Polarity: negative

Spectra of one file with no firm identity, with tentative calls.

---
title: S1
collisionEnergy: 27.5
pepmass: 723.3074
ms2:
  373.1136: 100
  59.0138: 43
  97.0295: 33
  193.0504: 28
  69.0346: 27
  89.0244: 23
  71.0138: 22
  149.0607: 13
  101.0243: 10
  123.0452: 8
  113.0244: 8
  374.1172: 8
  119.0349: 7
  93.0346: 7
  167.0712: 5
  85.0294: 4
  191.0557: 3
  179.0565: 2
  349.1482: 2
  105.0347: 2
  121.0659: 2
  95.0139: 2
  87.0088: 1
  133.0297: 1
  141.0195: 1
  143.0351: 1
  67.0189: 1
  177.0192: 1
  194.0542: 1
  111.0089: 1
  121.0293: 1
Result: Small ions: 123.0452 C7H7O2-, 113.0244 C5H5O3-, 101.0243 C4H5O3-, 97.0295 C5H5O2-, 93.0346 C6H5O-, 89.0244 C3H5O3-, 71.0138 C3H3O2-, 69.0346 C4H5O-, 59.0138 C2H3O2-. Commonly read as 89.0244 (lactate), though other structures fit. No formula scored well. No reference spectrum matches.

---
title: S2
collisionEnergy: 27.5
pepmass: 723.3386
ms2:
  301.0716: 100  # C16H13O6-
  164.0116: 12
  151.0037: 8
  286.0481: 7
  242.0585: 7
  302.0752: 5
  134.0374: 4
  136.0166: 4
  125.0245: 4
  199.0399: 4
  257.0822: 3
  174.0322: 3
  201.0193: 3
  107.0138: 3
  108.0218: 2
  196.0013: 2
  83.0137: 2
  258.0532: 2
  241.0505: 2
  200.0486: 1
  215.0351: 1
  158.0372: 1
  283.0613: 1
  65.0033: 1
  149.0610: 1
  227.0350: 1
  285.0401: 1
Result: Ion formula probably C40H51O12-.

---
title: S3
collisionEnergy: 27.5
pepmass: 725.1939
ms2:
  191.0561: 100  # C7H11O6-
  161.0244: 38  # C9H5O3-
  323.0772: 20  # C15H15O8-
  707.1824: 16  # C32H35O18- (loss of H2O)
  135.0453: 15  # C8H7O2-
  179.0349: 14  # C9H7O4-
  133.0296: 11  # C8H5O2-
  93.0345: 10  # C6H5O-
  85.0295: 9  # C4H5O2-
  337.0925: 9
  173.0453: 6  # C7H9O5-
  59.0137: 5  # C2H3O2-
  87.0087: 4  # C3H3O3-
  71.0138: 4  # C3H3O2-
  97.0292: 4  # C5H5O2-
  163.0400: 4  # C9H7O3-
  221.0455: 3
  111.0452: 3
  177.0553: 3
  101.0242: 2
  234.0535: 2
  123.0450: 2
  127.0400: 2
  219.0303: 2
  155.0352: 2
  551.1771: 2
  166.0271: 2
  192.0596: 2
  145.0292: 2
  181.0504: 2
  73.0294: 2
  109.0293: 2
  249.0755: 2
  257.0811: 2
  67.0187: 2
  69.0344: 2
Result: Ion formula probably C32H37O19-.

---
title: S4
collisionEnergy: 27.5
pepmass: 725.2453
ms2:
  371.1498: 100  # C21H23O6-
  283.1340: 63  # C18H19O3-
  173.0455: 61  # C7H9O5-
  135.0453: 44  # C8H7O2-
  353.0871: 40
  191.0562: 38  # C7H11O6-
  179.0350: 36  # C9H7O4-
  563.2124: 27
  345.1709: 27  # C20H25O5-
  301.1447: 21  # C18H21O4-
  93.0346: 21  # C6H5O-
  227.0350: 20  # C13H7O4-
  725.2417: 15  # C37H41O15- precursor
  228.0427: 13  # C13H8O4-•
  172.0530: 11  # C11H8O2-•
  309.1493: 10  # C20H21O3-
  389.1601: 8
  327.1597: 8
  372.1530: 8
  353.1379: 8
  161.0247: 7  # C9H5O3-
  155.0352: 6  # C7H7O4-
  199.0398: 6  # C12H7O3-
  59.0138: 6  # C2H3O2-
  85.0294: 6  # C4H5O2-
  137.0244: 5  # C7H5O3-
  284.1374: 5
  111.0450: 4  # C6H7O2-
  71.0138: 4  # C3H3O2-
  160.0529: 4
  329.1385: 4
  200.0473: 4
  311.1288: 4
  134.0373: 3
  564.2158: 3
  354.0902: 3
Result: Ion formula probably C37H41O15-.

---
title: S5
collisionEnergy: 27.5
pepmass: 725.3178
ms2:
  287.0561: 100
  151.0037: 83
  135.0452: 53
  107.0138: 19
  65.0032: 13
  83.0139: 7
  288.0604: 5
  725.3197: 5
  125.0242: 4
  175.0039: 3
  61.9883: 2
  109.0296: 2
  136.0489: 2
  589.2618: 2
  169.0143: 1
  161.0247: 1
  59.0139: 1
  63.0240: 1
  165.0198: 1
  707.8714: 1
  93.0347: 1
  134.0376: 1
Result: Candidate ion formulas, none certain: C39H49O13-, score 0.82. If right, neutral C39H50O13, [M-H]-. Assuming C39H49O13-: main product ions: 287.0561 C15H11O6-, 135.0452 C8H7O2-, 83.0139 C4H3O2-, 65.0032 C4HO-. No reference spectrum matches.

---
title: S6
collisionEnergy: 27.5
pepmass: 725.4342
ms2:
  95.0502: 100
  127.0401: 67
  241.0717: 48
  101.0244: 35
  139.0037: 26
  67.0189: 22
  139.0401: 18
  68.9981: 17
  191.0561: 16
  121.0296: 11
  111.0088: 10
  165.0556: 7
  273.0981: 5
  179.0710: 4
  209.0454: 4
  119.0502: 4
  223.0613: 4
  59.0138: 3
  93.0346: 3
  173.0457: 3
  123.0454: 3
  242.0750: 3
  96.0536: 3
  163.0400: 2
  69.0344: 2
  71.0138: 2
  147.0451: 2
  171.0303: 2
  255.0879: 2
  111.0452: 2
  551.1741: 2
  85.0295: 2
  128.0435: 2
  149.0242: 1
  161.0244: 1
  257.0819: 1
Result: Small ions: 139.0401 C7H7O3-, 127.0401 C6H7O3-, 111.0088 C5H3O3-, 101.0244 C4H5O3-, 95.0502 C6H7O-, 67.0189 C4H3O-. No formula scored well. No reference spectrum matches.

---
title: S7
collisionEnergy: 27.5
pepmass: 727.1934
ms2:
  87.0088: 100  # C3H3O3-
  85.0295: 59  # C4H5O2-
  175.0247: 54  # C6H7O6-
  199.0248: 45  # C8H7O6-
  59.0137: 37  # C2H3O2-
  97.0293: 31  # C5H5O2-
  191.0562: 30  # C7H11O6-
  727.1907: 25  # C28H39O22- precursor
  95.0139: 24  # C5H3O2-
  113.0246: 21  # C5H5O3-
  303.0710: 20
  387.0932: 19  # C16H19O11-
  71.0138: 18  # C3H3O2-
  217.0357: 17  # C8H9O7-
  127.0400: 17  # C6H7O3-
  709.1867: 16  # C28H37O21- (loss of H2O)
  73.0295: 16  # C3H5O2-
  345.0808: 15
  139.0042: 14
  69.0344: 13  # C4H5O-
  103.0400: 12  # C4H7O3-
  109.0294: 11  # C6H5O2-
  115.0036: 10  # C4H3O4-
  145.0505: 10  # C6H9O4-
  157.0143: 9  # C6H5O5-
  321.0819: 9
  111.0088: 8  # C5H3O3-
  623.1458: 8
  93.0347: 8  # C6H5O-
  101.0243: 7  # C4H5O3-
  405.1058: 7  # C16H21O12-
  81.0343: 6  # C5H5O-
  99.0452: 6  # C5H7O2-
  83.0138: 6  # C4H3O2-
  57.0345: 5  # C3H5O-
  563.1238: 5
Result: Likely formula C28H40O22 ([M-H]-, ion C28H39O22-).

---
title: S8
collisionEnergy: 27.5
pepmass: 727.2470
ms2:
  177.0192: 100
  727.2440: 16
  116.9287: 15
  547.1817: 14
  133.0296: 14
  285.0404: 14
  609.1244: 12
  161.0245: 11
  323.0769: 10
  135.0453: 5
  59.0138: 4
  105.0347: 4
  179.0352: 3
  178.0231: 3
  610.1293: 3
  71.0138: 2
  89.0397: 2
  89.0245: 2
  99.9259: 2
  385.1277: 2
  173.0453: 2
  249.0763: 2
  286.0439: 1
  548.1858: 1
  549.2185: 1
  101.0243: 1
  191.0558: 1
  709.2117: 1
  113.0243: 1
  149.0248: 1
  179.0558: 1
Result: Candidate ion formulas, none certain: C34H39N4O14-, score 0.10. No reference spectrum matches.

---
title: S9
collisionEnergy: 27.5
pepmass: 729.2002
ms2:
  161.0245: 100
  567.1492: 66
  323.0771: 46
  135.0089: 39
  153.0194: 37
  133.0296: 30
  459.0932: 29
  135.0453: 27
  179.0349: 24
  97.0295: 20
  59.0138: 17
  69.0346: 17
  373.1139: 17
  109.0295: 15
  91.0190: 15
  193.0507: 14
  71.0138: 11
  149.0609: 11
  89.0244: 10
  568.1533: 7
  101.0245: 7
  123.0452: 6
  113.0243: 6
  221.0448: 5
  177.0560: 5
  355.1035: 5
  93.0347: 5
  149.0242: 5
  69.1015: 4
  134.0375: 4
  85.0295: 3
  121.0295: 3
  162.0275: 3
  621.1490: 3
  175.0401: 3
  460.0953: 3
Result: Neutral losses: C6H10O5 to 567.1492. Small ions: 123.0452 C7H7O2-, 113.0243 C5H5O3-, 109.0295 C6H5O2-, 101.0245 C4H5O3-, 97.0295 C5H5O2-, 89.0244 C3H5O3-, 71.0138 C3H3O2-, 69.0346 C4H5O-, 59.0138 C2H3O2-. Candidate ion formulas, none certain: C30H37N2O19-, score 0.24. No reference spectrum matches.

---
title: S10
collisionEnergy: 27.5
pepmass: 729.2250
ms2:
  191.0562: 100  # C7H11O6-
  353.0877: 16  # C16H17O9-
  375.0698: 12
  85.0295: 6  # C4H5O2-
  135.0454: 3
  179.0349: 3
  192.0595: 3
  161.0243: 3
  93.0346: 3
  127.0403: 2
  87.0087: 1
  173.0453: 1
  201.0171: 1
  354.0918: 1
  376.0718: 1
Result: Ion formula probably C32H41O19-.

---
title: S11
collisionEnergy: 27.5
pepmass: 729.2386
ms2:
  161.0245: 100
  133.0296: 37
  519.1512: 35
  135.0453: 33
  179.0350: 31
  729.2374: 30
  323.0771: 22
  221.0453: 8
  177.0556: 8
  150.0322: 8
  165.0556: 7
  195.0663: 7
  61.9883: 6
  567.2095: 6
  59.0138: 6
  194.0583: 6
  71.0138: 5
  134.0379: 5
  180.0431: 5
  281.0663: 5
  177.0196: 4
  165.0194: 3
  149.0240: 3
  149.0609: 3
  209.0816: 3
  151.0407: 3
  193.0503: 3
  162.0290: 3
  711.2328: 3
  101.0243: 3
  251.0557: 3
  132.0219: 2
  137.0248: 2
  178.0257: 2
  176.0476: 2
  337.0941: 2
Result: Small ions: 71.0138 C3H3O2-, 59.0138 C2H3O2-. No formula scored well. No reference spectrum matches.

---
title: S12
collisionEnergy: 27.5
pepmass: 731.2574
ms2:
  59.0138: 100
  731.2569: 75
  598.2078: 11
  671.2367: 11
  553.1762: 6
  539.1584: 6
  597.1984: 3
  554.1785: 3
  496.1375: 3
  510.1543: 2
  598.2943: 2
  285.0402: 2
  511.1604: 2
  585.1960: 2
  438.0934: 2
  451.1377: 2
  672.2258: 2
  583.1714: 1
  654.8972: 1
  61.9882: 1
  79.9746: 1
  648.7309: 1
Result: Neutral losses: C2H4O2 to 671.2367. Small ions: 59.0138 C2H3O2-. Candidate ion formulas, none certain: C37H39N4O12-, score 0.12. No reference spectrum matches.

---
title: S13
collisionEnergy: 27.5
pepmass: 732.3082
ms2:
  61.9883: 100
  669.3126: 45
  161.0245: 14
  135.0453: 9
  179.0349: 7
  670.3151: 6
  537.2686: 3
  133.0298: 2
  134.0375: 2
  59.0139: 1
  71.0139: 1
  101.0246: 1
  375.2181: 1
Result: Candidate ion formulas, none certain: C26H55NO20P-, score 0.09. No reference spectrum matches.

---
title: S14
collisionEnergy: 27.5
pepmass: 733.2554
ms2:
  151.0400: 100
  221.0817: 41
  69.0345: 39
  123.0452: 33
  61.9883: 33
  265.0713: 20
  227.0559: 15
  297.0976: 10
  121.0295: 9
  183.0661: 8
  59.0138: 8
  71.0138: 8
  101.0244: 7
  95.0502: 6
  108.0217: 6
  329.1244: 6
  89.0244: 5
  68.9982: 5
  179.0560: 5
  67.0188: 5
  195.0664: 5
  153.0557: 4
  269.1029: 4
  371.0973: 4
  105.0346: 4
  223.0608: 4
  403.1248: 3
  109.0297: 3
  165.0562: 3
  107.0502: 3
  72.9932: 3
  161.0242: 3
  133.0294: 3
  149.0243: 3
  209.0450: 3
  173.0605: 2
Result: Small ions: 151.0400 C8H7O3-, 123.0452 C7H7O2-, 121.0295 C7H5O2-, 101.0244 C4H5O3-, 95.0502 C6H7O-, 89.0244 C3H5O3-, 71.0138 C3H3O2-, 69.0345 C4H5O-, 59.0138 C2H3O2-. No formula scored well. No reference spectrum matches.

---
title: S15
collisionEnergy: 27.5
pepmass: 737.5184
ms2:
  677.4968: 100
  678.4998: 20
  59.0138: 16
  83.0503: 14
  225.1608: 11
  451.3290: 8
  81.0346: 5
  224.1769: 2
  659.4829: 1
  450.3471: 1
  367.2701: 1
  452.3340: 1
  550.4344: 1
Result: Small ions: 83.0503 C5H7O-, 59.0138 C2H3O2-. No formula scored well. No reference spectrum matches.

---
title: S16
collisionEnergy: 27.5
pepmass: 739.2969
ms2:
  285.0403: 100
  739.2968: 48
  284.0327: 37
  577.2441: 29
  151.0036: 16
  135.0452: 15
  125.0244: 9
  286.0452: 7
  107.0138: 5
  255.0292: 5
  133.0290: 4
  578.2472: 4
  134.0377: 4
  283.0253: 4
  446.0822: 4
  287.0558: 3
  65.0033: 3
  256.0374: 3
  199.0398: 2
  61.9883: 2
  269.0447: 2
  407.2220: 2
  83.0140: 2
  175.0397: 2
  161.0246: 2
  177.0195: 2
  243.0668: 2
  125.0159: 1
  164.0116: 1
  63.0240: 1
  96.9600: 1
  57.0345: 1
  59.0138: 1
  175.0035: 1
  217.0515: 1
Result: Neutral losses: C6H10O5 to 577.2441. Small ions: 125.0244 C6H5O3-. No formula scored well. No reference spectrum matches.
